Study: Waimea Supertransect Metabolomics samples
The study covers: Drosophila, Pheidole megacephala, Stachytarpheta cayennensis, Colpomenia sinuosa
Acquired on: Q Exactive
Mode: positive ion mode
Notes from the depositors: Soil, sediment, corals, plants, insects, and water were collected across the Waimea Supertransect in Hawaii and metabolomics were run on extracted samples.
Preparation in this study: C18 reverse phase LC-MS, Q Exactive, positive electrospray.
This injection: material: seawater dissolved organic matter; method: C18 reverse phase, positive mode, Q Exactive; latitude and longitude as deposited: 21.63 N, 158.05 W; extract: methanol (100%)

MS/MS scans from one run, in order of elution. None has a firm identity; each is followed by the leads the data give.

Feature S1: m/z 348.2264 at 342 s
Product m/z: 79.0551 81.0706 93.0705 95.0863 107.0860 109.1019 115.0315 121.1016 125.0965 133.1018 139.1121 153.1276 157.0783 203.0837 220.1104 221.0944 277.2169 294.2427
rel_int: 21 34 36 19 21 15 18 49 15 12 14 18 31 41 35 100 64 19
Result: Fragments with one fitting formula: 133.1018 C10H13+, 121.1016 C9H13+, 109.1019 C8H13+, 107.0860 C8H11+, 95.0863 C7H11+, 93.0705 C7H9+, 81.0706 C6H9+, 79.0551 C6H7+.

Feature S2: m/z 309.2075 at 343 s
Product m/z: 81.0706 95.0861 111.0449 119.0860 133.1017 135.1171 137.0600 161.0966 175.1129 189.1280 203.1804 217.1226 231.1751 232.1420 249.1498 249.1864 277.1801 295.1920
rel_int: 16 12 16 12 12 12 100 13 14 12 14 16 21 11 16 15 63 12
ann: [C6H9+] [C7H11+] [C6H7O2+] [C9H11+] [C10H13+] [C10H15+] [C8H9O2+] [C11H13O+] [C12H15O+] [C13H17O+] [C15H23+] - [C16H23O+] - [C15H21O3+] [C16H25O2+] [C17H25O3+] [C17H27O4+]
Result: Ion C18H29O4+, likely [M+H]+ of C18H28O4; structure open. Estimated probability 0.77.

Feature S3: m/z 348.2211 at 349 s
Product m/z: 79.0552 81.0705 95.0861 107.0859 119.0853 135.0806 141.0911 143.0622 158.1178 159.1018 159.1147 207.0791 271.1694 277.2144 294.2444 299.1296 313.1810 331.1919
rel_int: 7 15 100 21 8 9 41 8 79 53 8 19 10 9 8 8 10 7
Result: Fragments with one fitting formula: 107.0859 C8H11+, 95.0861 C7H11+, 81.0705 C6H9+, 79.0552 C6H7+.

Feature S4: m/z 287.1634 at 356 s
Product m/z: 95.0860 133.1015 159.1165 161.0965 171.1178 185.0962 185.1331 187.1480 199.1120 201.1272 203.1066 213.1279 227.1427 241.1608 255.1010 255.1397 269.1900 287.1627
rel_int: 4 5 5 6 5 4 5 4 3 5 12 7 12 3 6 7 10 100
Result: Mass differences fit C2H4O2 to 227.1427. Fragments with one fitting formula: 171.1178 C13H15+, 133.1015 C10H13+, 95.0860 C7H11+.

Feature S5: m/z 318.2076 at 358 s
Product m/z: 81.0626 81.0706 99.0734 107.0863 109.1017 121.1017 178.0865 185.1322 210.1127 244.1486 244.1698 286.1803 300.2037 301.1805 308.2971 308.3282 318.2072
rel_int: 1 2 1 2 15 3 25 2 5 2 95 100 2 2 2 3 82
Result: Tentative formulas, best first: C19H28NO3+ (score 0.83, explains 85%). Top candidate: [M+H]+ of C19H27NO3. Under C19H28NO3+: main product ions: 286.1803 C18H24NO2+, 244.1698 C16H22NO+, 210.1127 C11H16NO3+, 178.0865 C10H12NO2+, 109.1017 C8H13+.

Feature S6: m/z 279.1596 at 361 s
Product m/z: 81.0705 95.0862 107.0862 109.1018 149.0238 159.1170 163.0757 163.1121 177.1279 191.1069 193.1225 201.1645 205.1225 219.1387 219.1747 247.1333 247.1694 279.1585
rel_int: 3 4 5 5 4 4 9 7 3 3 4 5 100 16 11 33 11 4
ann: - - [C8H11+] [C8H13+] [C8H5O3+] - [C10H11O2+] [C11H15O+] - - - [C15H21+] [C13H17O2+] [C14H19O2+] - [C15H19O3+] - [precursor]
Result: Ion C16H23O4+, likely [M+H]+ of C16H22O4; structure open. Estimated probability 0.90.

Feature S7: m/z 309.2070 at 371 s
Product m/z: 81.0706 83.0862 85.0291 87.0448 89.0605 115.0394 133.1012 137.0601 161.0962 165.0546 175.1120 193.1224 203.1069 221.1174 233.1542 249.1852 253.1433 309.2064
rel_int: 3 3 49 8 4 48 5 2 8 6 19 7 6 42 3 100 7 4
ann: - - [C4H5O2+] [C4H7O2+] - [C5H7O3+] [C10H13+] - [C11H13O+] [C9H9O3+] [C12H15O+] [C12H17O2+] - [C13H17O3+] - [C16H25O2+] [C14H21O4+] [precursor]
Result: Ion C18H29O4+, likely [M+H]+ of C18H28O4; structure open. Estimated probability 0.87.

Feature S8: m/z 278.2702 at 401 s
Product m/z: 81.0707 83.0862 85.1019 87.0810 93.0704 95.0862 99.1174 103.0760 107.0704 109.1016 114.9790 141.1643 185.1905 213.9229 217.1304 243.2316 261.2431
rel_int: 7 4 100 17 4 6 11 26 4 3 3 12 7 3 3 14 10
ann: [C6H9+] [C6H11+] [C6H13+] [C5H11O+] [C7H9+] [C7H11+] [C7H15+] [C5H11O2+] - - - [C10H21+] [C12H25O+] - - [C15H31O2+] [C15H33O3+]
Result: Ion C15H36NO3+, likely [M+NH4]+ of C15H32O3; structure open. Estimated probability 0.84.
Structure candidates for C15H32O3 [M+NH4]+, most likely first: CCCCCCCCCCOCCOCC(C)O (in silico) 0.19; something else 0.81
